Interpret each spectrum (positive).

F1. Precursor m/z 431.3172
414.3078 (349), 413.3054 (999, C27H41O3+ (loss of H2O)), 227.1795 (156, C17H23+), 161.1322 (153, C12H17+), 159.1170 (253, C12H15+), 119.0859 (253, C9H11+), 109.1014 (145, C8H13+), 107.0855 (162, C8H11+), 95.0856 (223, C7H11+), 81.0699 (212, C6H9+)
What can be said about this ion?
Likely CC(CCCC(CO)C(=O)O)C1CCC2C3C(O)CC4CC(O)CCC4(C)C3CC(O)C12C or a close isomer (C27H46O6, [M+H-2H2O]+). Class: Steroids and steroid derivatives. (p = 0.89). Eluted at 3.8 min.
Structure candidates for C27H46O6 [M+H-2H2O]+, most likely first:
CC(CCCC(CO)C(=O)O)C1CCC2C3C(O)CC4CC(O)CCC4(C)C3CC(O)C12C (32%)
CC(CCC(O)C(C)C(=O)O)C1CCC2C3C(O)CC4CC(O)CCC4(C)C3CC(O)C12C (7%)
CC(CC(O)CC(C)C1CCC2C3C(O)CC4CC(O)CCC4(C)C3CC(O)C12C)C(=O)O (4%)
other (57%)

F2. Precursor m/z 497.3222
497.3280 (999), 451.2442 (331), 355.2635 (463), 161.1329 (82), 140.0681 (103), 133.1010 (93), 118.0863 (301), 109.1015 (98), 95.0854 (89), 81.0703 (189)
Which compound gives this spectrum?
By mass alone: 161.1329 C12H17+, 133.1010 C10H13+, 118.0863 C5H12NO2+, 109.1015 C8H13+, 95.0854 C7H11+, 81.0703 C6H9+. Eluted at 4.2 min.

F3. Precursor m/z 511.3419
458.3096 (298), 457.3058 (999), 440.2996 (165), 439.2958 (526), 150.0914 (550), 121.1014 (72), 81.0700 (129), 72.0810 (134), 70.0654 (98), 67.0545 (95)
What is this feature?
By mass alone: 150.0914 C9H12NO+, 121.1014 C9H13+, 81.0700 C6H9+, 72.0810 C4H10N+, 70.0654 C4H8N+, 67.0545 C5H7+. Eluted at 3.9 min.

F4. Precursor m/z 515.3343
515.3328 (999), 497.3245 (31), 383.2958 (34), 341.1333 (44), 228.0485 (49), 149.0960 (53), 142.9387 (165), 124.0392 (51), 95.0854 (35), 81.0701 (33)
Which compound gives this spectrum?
Mass differences fit H2O to 497.3245. By mass alone: 149.0960 C10H13O+, 95.0854 C7H11+, 81.0701 C6H9+. Eluted at 4.2 min.

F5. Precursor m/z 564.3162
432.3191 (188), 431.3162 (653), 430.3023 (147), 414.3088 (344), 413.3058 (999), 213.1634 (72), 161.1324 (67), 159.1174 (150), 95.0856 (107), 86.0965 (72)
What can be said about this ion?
By mass alone: 161.1324 C12H17+, 159.1174 C12H15+, 95.0856 C7H11+, 86.0965 C5H12N+. Eluted at 3.9 min.

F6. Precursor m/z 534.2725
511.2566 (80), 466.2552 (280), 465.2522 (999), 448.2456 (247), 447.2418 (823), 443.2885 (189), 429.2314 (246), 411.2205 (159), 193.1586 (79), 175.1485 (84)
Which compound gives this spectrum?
Unknown. Eluted at 3.9 min.

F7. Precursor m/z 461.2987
461.3014 (291, precursor), 405.2386 (265, C22H33N2O5+ (loss of C4H8)), 393.2381 (586, C21H33N2O5+ (loss of C5H8)), 375.2267 (246, C21H31N2O4+ (loss of C5H10O)), 337.1754 (999, C17H25N2O5+ (loss of C9H16)), 274.1434 (956, C16H20NO3+ (loss of C10H21NO2)), 133.0649 (262, C9H9O+), 130.0864 (490, C6H12NO2+), 84.0809 (925, C5H10N+), 69.0703 (273, C5H9+)
Which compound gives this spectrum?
Likely formula C26H40N2O5 ([M+H]+, ion C26H41N2O5+). (p = 0.88). Eluted at 4.1 min.

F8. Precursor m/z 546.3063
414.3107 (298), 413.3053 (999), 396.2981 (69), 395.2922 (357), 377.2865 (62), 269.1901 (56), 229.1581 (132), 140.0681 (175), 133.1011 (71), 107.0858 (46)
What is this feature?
Best ion formula, uncertain: C27H48NO8S+. Eluted at 4.2 min.

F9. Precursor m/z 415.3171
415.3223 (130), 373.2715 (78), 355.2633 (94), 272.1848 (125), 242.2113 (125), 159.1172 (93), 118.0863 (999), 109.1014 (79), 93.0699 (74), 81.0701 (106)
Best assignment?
Tentative formulas, best first: C22H43N2O5+ (87% of fragment height). By mass alone: 159.1172 C12H15+, 118.0863 C5H12NO2+, 109.1014 C8H13+, 93.0699 C7H9+, 81.0701 C6H9+. Eluted at 4.1 min.

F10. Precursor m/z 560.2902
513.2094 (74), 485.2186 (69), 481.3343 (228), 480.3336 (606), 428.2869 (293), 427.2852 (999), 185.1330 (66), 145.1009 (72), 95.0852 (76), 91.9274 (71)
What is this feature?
Mass differences fit SO3 to 480.3336. By mass alone: 145.1009 C11H13+, 95.0852 C7H11+. Eluted at 4.0 min.

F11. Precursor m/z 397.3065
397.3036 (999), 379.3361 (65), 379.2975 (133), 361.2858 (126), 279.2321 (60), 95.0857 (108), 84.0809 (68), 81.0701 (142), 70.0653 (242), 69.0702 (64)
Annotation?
Mass differences fit H2O to 379.2975, 2 H2O to 361.2858. By mass alone: 95.0857 C7H11+, 84.0809 C5H10N+, 81.0701 C6H9+, 70.0653 C4H8N+, 69.0702 C5H9+. Eluted at 4.0 min.

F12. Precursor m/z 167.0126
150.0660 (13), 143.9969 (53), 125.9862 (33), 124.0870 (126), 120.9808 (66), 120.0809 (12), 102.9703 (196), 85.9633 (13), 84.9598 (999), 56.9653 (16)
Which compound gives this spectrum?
Probably not a sample metabolite as such: calcium adduct ion, CaC5H7N2O2+. (p = 0.89). Eluted at 3.9 min.

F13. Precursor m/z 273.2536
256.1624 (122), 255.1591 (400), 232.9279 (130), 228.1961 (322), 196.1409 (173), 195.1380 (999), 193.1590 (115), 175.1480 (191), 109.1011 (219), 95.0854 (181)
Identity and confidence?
Mass differences fit C2H7N to 228.1961. By mass alone: 109.1011 C8H13+, 95.0854 C7H11+. Eluted at 4.1 min.

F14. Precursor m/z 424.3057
389.2688 (257, C24H37O4+ (loss of H2O + NH3)), 371.2581 (380, C24H35O3+ (loss of 2 H2O + NH3)), 354.2511 (279), 353.2477 (999, C24H33O2+ (loss of H9NO3)), 335.2366 (407, C24H31O+ (loss of H11NO4)), 317.2261 (159), 271.1689 (235), 253.1585 (138), 245.1536 (156), 235.1482 (132)
Identity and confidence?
[M+NH4]+ of C24H38O5; best candidate, uncertain: 7-Ketodeoxycholic acid, CC(CCC(=O)O)C1CCC2C3C(=O)CC4CC(O)CCC4(C)C3CC(O)C12C. (p = 0.66). Eluted at 4.0 min.
Structure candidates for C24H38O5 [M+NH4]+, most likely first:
7-Ketodeoxycholic acid, CC(CCC(=O)O)C1CCC2C3C(=O)CC4CC(O)CCC4(C)C3CC(O)C12C (66%)
other (34%)

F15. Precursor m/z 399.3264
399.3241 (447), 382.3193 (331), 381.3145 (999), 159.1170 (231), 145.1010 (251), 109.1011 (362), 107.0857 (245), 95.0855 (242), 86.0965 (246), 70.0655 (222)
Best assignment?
By mass alone: 159.1170 C12H15+, 145.1010 C11H13+, 109.1011 C8H13+, 107.0857 C8H11+, 95.0855 C7H11+, 86.0965 C5H12N+, 70.0655 C4H8N+. Eluted at 3.9 min.

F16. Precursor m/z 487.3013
199.1481 (799, C15H19+), 187.1482 (965, C14H19+), 185.1325 (535, C14H17+), 173.1326 (783, C13H17+), 171.1170 (512, C13H15+), 161.1326 (999, C12H17+), 159.1169 (844, C12H15+), 145.1013 (739, C11H13+), 133.1013 (594, C10H13+), 119.0855 (672, C9H11+)
What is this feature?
Best ion formula, uncertain: C27H44NaO6+. Another ion of the same compound would help confirm this. (p = 0.67). Eluted at 4.1 min.

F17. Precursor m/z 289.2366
235.2057 (543, C16H27O+ (loss of 3 H2O)), 135.1168 (559, C10H15+ (loss of C6H18O4)), 121.1013 (544, C9H13+ (loss of C7H20O4)), 97.1012 (587, C7H13+ (loss of C9H20O4)), 95.0856 (661, C7H11+ (loss of C9H22O4)), 93.0700 (685, C7H9+ (loss of C9H24O4)), 90.9767 (999), 83.0857 (525, C6H11+), 81.0701 (662, C6H9+), 69.0702 (537, C5H9+)
Annotation?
Composition C16H33O4+; not identified further. Class: Fatty Acyls. (p = 1.00). Eluted at 3.9 min.

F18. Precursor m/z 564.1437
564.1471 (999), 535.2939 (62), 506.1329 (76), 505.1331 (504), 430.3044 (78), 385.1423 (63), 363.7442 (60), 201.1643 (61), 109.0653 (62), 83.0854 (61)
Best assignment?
By mass alone: 109.0653 C7H9O+, 83.0854 C6H11+. Eluted at 4.2 min.

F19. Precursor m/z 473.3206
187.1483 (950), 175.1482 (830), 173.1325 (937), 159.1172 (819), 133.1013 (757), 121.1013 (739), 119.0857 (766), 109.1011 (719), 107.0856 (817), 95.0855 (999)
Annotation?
Tentative formulas, best first: C36H41+ (100% of fragment height); C24H45N2O7+ (100% of fragment height). By mass alone: 173.1325 C13H17+, 159.1172 C12H15+, 133.1013 C10H13+, 121.1013 C9H13+, 119.0857 C9H11+, 109.1011 C8H13+, 107.0856 C8H11+, 95.0855 C7H11+. Eluted at 4.0 min.

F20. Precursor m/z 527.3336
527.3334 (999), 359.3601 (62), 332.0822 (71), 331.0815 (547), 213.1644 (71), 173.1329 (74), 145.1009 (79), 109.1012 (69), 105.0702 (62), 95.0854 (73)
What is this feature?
Best ion formula, uncertain: C30H48NaO6+. Eluted at 3.9 min.

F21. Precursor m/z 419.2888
419.2878 (999, precursor), 377.1392 (50), 328.6871 (53), 259.1807 (101), 193.0872 (56), 149.0958 (55, C10H13O+), 147.1178 (65, C11H15+), 112.1122 (198, C7H14N+), 90.9769 (61), 71.0858 (66, C5H11+)
Which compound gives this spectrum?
Best ion formula, uncertain: C22H40N2NaO4+. Another ion of the same compound would help confirm this. (p = 0.79). Eluted at 4.1 min.

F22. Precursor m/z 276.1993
259.1723 (999, C14H27O2S+ (loss of NH3)), 181.1584 (500, C12H21O+ (loss of C2H9NOS)), 163.1483 (779, C12H19+ (loss of C2H11NO2S)), 135.1169 (564, C10H15+ (loss of C4H15NO2S)), 121.1010 (664, C9H13+ (loss of C5H17NO2S)), 107.0854 (468, C8H11+ (loss of C6H19NO2S)), 95.0857 (484, C7H11+ (loss of C7H19NO2S)), 93.0699 (381, C7H9+ (loss of C7H21NO2S)), 81.0701 (542, C6H9+ (loss of C8H21NO2S)), 67.0546 (294, C5H7+)
What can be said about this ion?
Best ion formula, uncertain: C14H30NO2S+. A better scan would help confirm this. (p = 0.72). Eluted at 4.1 min.

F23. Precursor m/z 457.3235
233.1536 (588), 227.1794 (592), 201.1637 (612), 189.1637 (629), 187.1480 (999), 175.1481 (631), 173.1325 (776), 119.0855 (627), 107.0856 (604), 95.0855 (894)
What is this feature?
By mass alone: 173.1325 C13H17+, 119.0855 C9H11+, 107.0856 C8H11+, 95.0855 C7H11+. Eluted at 4.3 min.

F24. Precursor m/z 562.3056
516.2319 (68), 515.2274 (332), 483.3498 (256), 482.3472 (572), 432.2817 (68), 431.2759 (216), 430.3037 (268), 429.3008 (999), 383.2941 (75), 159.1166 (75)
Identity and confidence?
Mass differences fit SO3 to 482.3472. By mass alone: 159.1166 C12H15+. Eluted at 3.9 min.

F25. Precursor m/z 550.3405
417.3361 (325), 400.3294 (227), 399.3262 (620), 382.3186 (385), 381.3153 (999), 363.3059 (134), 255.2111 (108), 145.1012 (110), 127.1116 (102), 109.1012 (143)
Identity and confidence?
Likely formula C27H48O8S ([M+NH4]+, ion C27H52NO8S+). Eluted at 3.9 min.

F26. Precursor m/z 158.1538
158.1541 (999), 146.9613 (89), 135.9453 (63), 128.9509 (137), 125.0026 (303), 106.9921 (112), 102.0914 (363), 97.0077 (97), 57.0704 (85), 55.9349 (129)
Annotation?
Likely formula C9H19NO ([M+H]+, ion C9H20NO+). Eluted at 4.0 min.

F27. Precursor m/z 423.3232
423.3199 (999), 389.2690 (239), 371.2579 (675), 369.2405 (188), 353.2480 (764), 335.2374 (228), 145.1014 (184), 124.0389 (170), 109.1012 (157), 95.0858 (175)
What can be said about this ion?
By mass alone: 145.1014 C11H13+, 109.1012 C8H13+, 95.0858 C7H11+. Eluted at 4.2 min.

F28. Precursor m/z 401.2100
309.1705 (238), 308.1674 (999, C17H26NO2S+ (loss of C2H7NO3)), 281.1748 (124), 280.1727 (522, C16H26NOS+ (loss of C3H7NO4)), 262.1801 (164, C16H24NO2+ (loss of C3H9NO3S)), 222.1855 (905, C14H24NO+ (loss of C5H9NO4S)), 179.0488 (180), 162.0222 (164, C5H8NO3S+), 155.1431 (138, C10H19O+), 145.0609 (190, C5H9N2O3+)
What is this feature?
Likely formula C19H32N2O5S ([M+H]+, ion C19H33N2O5S+). Class: Carboxylic acids and derivatives. (p = 0.80). Eluted at 4.1 min.

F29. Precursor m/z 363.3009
363.3015 (999, precursor), 346.2749 (464, C22H36NO2+ (loss of NH3)), 207.0765 (342), 149.0238 (309), 95.0856 (145, C7H11+), 93.0701 (158, C7H9+), 81.0699 (147, C6H9+), 72.0812 (847, C4H10N+), 70.0655 (452, C4H8N+), 57.0704 (430, C4H9+)
Which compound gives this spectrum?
Best ion formula, uncertain: C22H39N2O2+. (p = 0.74). Eluted at 4.1 min.

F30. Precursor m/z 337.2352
337.2340 (999, precursor), 320.2274 (51), 319.2256 (255, C18H32NaO3+ (loss of H2O)), 306.1725 (55), 295.1644 (111), 265.1473 (53), 256.1399 (48), 121.1013 (65, C9H13+), 95.0853 (72, C7H11+), 81.0702 (45, C6H9+)
Annotation?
Best ion formula, uncertain: C18H34NaO4+. (p = 0.65). Eluted at 4.2 min.

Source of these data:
Organism: Mus musculus
Mass spectrometer: Q Exactive
Study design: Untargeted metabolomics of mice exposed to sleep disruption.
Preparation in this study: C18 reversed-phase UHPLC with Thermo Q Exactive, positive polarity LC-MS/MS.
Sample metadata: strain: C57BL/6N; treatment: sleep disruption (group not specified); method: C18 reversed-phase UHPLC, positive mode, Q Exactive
Title: ONR MouseStudy
